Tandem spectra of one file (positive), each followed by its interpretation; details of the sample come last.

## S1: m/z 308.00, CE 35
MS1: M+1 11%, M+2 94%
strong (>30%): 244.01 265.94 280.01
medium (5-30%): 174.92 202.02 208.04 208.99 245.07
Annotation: Reads as inorganic or metal-containing ion. A better scan would help confirm this. RT = 275 s

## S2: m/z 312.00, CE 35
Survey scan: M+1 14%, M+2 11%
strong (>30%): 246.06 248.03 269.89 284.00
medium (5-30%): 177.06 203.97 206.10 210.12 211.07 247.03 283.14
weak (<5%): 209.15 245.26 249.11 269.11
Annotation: Reads as inorganic or metal-containing ion. A better scan would help confirm this. RT = 276 s

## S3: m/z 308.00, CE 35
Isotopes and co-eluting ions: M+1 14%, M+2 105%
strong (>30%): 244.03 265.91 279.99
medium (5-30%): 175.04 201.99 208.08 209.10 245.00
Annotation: Reads as inorganic or metal-containing ion. A better scan would help confirm this. RT = 277 s

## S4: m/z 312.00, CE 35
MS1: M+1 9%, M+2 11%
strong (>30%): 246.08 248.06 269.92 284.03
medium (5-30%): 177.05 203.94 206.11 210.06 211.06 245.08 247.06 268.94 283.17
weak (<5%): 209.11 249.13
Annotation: Reads as inorganic or metal-containing ion. A better scan would help confirm this. RT = 277 s

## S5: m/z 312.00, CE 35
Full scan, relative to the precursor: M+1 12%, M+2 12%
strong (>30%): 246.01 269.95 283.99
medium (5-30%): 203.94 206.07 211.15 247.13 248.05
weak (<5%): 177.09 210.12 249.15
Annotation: Reads as inorganic or metal-containing ion. A better scan would help confirm this. RT = 279 s

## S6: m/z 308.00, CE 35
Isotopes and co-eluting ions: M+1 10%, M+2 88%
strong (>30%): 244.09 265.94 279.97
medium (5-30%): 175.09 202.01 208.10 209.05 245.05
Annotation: Reads as inorganic or metal-containing ion. A better scan would help confirm this. RT = 280 s

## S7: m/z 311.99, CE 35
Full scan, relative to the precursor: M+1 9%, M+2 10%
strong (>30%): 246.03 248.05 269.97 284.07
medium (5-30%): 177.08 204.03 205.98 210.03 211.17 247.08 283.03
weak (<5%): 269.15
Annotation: Reads as inorganic or metal-containing ion. A better scan would help confirm this. RT = 280 s

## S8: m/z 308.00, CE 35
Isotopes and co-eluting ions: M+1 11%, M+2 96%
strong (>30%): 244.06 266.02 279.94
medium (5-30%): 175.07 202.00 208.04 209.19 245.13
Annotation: Reads as inorganic or metal-containing ion. A better scan would help confirm this. RT = 281 s

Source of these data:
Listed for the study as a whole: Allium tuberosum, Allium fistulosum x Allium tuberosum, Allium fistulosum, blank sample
Mass spectrometer: LTQ-FT (Thermo Fisher Scientific)
Sample metadata: organism: Allium fistulosum x Allium tuberosum; cultivar: Nakamidori; tissue: leaf
Dataset: Comaparaive metabolite analysis of three Allium species
Accession: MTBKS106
